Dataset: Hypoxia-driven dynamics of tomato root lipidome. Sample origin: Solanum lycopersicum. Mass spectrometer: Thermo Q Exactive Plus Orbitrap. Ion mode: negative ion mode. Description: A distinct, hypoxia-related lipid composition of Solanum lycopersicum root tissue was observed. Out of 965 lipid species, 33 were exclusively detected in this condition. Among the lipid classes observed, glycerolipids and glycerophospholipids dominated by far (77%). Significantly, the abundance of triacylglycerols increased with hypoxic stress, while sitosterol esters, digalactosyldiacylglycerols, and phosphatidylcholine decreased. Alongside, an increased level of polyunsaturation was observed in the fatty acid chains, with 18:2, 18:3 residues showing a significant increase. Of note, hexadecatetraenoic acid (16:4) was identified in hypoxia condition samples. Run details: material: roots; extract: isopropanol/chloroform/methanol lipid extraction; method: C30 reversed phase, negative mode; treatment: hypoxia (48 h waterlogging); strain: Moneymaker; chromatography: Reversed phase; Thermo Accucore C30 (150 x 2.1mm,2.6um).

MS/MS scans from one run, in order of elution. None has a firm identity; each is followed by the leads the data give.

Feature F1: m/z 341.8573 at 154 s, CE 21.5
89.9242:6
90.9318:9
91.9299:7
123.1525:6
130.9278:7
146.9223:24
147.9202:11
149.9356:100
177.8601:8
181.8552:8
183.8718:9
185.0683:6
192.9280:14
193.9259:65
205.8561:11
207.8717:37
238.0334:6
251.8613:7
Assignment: Reads as inorganic or metal-containing ion. Confidence 0.80.

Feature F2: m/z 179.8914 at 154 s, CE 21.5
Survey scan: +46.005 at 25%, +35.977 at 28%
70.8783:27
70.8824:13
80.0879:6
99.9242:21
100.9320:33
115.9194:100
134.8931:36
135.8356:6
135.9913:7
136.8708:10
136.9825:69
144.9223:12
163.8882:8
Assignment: Reads as inorganic or metal-containing ion. Confidence 0.80.

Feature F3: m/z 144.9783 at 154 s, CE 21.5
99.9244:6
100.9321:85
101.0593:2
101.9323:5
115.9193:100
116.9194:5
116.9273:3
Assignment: Reads as inorganic or metal-containing ion. Confidence 0.80. The spectrum may be mixed.

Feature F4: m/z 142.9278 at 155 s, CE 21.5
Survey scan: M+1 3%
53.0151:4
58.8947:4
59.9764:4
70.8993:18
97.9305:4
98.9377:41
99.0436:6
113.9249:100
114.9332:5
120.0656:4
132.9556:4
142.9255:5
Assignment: Reads as inorganic or metal-containing ion. Confidence 0.80.

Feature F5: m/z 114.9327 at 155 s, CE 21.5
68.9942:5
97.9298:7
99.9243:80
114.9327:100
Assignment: Reads as inorganic or metal-containing ion. A better scan would help confirm this. Confidence 0.78.

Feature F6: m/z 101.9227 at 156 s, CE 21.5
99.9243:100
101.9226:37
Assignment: Reads as inorganic or metal-containing ion. A better scan would help confirm this. Confidence 0.78. The spectrum may be mixed.

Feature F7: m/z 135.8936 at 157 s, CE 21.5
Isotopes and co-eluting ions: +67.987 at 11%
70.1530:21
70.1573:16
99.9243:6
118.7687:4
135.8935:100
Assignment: Reads as inorganic or metal-containing ion. A better scan would help confirm this. Confidence 0.78.

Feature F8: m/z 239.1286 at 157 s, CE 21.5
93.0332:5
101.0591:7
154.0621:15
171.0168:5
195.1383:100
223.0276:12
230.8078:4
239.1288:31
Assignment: C13H19O4-; most likely C13H20O4 as [M-H]-. No structure assigned. A better scan would help confirm this. Confidence 0.74.
Peak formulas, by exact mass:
  239.1288: C13H19O4- precursor
  195.1383: C12H19O2- (CO2 lost)

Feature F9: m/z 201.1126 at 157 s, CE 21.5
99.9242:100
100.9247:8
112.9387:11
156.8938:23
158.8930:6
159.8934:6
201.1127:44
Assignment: Reads as inorganic or metal-containing ion. A better scan would help confirm this. Confidence 0.78. The spectrum may be mixed.

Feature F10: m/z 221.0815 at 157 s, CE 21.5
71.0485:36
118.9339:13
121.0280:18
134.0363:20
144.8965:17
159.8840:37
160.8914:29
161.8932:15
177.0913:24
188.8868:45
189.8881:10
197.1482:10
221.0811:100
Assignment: Tentatively Monobutyl phthalate, CCCCOC(=O)c1ccccc1C(=O)O (C12H14O4, [M-H]-).

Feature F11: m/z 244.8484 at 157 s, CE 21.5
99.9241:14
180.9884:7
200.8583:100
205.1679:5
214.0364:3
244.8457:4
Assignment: Reads as inorganic or metal-containing ion. A better scan would help confirm this. Confidence 0.78.

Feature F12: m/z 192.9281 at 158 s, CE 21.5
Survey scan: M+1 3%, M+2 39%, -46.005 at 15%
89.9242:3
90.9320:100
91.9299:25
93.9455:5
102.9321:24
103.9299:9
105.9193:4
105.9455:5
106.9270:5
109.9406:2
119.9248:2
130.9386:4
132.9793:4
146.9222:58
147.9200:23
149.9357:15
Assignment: Reads as inorganic or metal-containing ion. Confidence 0.80.

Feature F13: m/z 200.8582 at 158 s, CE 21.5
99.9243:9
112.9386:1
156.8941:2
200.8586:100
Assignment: Reads as inorganic or metal-containing ion. A better scan would help confirm this. Confidence 0.78.

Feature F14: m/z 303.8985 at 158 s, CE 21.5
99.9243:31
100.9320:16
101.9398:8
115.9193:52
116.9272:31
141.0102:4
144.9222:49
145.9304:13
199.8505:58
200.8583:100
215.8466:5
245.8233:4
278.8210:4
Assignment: Reads as inorganic or metal-containing ion. Confidence 0.80.

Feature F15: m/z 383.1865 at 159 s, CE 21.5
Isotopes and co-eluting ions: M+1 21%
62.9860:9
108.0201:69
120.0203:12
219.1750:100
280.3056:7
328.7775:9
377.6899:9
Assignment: Best ion formula, uncertain: C23H27O5-. Confidence 0.78.
Peak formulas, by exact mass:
  219.1750: C15H23O-

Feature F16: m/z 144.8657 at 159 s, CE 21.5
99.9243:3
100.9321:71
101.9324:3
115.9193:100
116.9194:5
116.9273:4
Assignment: Reads as inorganic or metal-containing ion. Confidence 0.80. The spectrum may be mixed.

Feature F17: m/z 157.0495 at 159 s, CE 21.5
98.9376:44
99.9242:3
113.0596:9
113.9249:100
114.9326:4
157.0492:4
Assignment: Reads as inorganic or metal-containing ion. Confidence 0.80. The spectrum may be mixed.

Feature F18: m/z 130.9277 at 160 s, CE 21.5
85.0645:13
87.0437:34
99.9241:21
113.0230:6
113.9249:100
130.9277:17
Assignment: Reads as inorganic or metal-containing ion. Confidence 0.80.

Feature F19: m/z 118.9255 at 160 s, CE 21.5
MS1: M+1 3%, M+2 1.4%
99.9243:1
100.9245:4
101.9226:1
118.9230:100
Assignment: Reads as inorganic or metal-containing ion. Confidence 0.80.

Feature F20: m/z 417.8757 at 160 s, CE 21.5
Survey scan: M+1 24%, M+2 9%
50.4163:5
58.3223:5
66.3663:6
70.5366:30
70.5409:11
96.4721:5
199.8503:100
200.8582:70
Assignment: Reads as inorganic or metal-containing ion. Confidence 0.80.

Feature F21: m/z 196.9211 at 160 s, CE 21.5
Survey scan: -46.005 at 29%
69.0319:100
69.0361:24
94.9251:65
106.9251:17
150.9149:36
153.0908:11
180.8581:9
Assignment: Reads as inorganic or metal-containing ion. A better scan would help confirm this. Confidence 0.78.

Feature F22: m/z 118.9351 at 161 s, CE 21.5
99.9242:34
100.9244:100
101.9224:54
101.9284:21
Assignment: Reads as inorganic or metal-containing ion. A better scan would help confirm this. Confidence 0.78. The spectrum may be mixed.

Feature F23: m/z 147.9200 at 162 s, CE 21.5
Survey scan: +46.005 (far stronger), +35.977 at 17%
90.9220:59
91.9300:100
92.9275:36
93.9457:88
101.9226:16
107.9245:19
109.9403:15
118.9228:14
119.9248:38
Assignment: Reads as inorganic or metal-containing ion. Confidence 0.80.

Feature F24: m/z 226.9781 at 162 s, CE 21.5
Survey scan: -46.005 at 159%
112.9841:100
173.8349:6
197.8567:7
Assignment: Reads as inorganic or metal-containing ion. A better scan would help confirm this. Confidence 0.78.

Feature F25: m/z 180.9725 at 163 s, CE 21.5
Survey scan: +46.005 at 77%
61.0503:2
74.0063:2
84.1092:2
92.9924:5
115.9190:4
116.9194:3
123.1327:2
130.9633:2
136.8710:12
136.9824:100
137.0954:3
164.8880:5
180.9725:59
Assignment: Reads as inorganic or metal-containing ion. Confidence 0.80.
